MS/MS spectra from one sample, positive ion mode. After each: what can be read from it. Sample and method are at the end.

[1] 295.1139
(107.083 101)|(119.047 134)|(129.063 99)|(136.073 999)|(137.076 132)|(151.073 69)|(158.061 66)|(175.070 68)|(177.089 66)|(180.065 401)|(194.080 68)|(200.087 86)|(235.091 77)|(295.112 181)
Unassigned. Retention time: 1.5 min.

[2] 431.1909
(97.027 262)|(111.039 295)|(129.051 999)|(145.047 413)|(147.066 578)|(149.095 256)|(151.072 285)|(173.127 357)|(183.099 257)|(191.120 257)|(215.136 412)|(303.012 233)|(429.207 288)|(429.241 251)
Not annotated. Retention time: 3.0 min.

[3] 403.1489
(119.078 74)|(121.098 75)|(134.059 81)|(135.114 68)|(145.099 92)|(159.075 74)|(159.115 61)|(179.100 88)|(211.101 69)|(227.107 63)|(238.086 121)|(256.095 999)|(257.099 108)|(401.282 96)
Tentative composition C20H23N2O7+. Estimated probability 0.58. Retention time: 3.6 min.
Peaks: m/z 256.095 C15H14NO3+ (C5H9NO4 lost); m/z 238.086 C15H12NO2+ (C5H11NO5 lost); m/z 227.107 C15H15O2+ (C5H8N2O5 lost); m/z 134.059 C8H8NO+
Chance of each structure for C20H19NO7 [M+NH4]+: 0.37 CC(=O)OC(OC(C)=O)C12C=CC(O1)C1C(=O)N(c3cccc(C)c3)C(=O)C12; 0.04 CC(=O)OC(OC(C)=O)C12C=CC(O1)C1C(=O)N(Cc3ccccc3)C(=O)C12; 0.59 not listed

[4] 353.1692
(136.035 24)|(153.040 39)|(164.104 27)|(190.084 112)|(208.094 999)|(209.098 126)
Tentative composition C17H25N2O6+. Estimated probability 0.68. Retention time: 3.6 min.
Chance of each structure for C17H24N2O6 [M+H]+: 0.15 CC(C)C(NC(=O)C(Nc1cc(C(=O)O)ccc1O)C(C)C)C(=O)O (in silico); 0.85 not listed

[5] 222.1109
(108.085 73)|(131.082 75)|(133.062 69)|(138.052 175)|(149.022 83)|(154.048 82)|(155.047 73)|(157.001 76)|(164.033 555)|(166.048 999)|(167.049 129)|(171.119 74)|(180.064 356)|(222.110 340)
Mass differences fit C3H6 to 180.064, C4H8 to 166.048. Retention time: 4.1 min.

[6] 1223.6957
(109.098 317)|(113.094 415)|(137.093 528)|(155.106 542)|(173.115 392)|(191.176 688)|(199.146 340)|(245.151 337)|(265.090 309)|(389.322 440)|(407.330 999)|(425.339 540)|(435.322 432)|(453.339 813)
By mass alone: 155.106 C9H15O2+. Retention time: 5.7 min.

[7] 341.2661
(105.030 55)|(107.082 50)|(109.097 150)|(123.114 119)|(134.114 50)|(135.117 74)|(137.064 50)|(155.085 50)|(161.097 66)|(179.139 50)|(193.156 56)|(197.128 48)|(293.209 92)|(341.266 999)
By mass alone: 135.117 C10H15+. Retention time: 6.5 min.

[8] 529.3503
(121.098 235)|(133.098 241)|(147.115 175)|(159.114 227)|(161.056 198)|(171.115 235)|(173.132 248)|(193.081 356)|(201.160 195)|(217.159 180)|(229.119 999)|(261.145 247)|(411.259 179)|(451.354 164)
By mass alone: 173.132 C13H17+. Retention time: 7.2 min.

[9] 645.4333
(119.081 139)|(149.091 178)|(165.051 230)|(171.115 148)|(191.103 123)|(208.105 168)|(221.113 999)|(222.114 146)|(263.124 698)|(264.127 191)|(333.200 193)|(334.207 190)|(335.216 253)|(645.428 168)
By mass alone: 119.081 C4H11N2O2+. Retention time: 7.6 min.

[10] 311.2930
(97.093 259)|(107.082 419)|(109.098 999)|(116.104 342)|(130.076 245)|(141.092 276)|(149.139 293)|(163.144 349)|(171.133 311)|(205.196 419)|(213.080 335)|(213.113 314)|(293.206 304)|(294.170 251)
By mass alone: 107.082 C3H11N2O2+. Retention time: 8.3 min.

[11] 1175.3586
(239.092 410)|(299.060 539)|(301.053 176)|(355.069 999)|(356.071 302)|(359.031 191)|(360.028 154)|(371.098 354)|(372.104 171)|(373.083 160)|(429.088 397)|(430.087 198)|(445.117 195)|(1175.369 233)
Likely siloxane background ion. Estimated probability 0.95. Retention time: 8.6 min.

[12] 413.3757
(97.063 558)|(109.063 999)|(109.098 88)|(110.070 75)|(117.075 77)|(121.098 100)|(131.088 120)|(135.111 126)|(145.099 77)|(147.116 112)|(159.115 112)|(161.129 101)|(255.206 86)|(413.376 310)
Tentative composition C29H49O+. Some main peaks are unassigned, so the spectrum may be mixed. Retention time: 9.8 min.

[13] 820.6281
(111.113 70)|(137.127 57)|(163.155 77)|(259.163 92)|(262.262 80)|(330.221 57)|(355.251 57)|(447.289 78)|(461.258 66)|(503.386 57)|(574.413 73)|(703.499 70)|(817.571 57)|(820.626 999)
Ion formula C46H87NNaO9+; adduct and structure open. Another ion of the same compound would help confirm this. Retention time: 10.2 min.

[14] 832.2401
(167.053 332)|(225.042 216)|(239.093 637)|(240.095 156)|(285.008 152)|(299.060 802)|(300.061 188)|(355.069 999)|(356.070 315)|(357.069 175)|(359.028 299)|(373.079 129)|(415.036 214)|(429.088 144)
Likely siloxane background ion. Estimated probability 0.95. Retention time: 10.6 min.

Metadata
Species: Atta texana
MS platform: maXis
Study design: A laboratory Atta texana fungus garden fed maple leaves was deconstructed into maple leaves, four fungus garden layers (A to D, top to bottom) and three trash locations (top, middle, bottom). Extracts were profiled by LC-MS/MS to map how molecules change as plant material passes through the garden.
Material: fungus garden
Setting: fungus garden layer A
Method: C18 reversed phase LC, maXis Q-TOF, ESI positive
Extract: dichloromethane-methanol (2:1)
Data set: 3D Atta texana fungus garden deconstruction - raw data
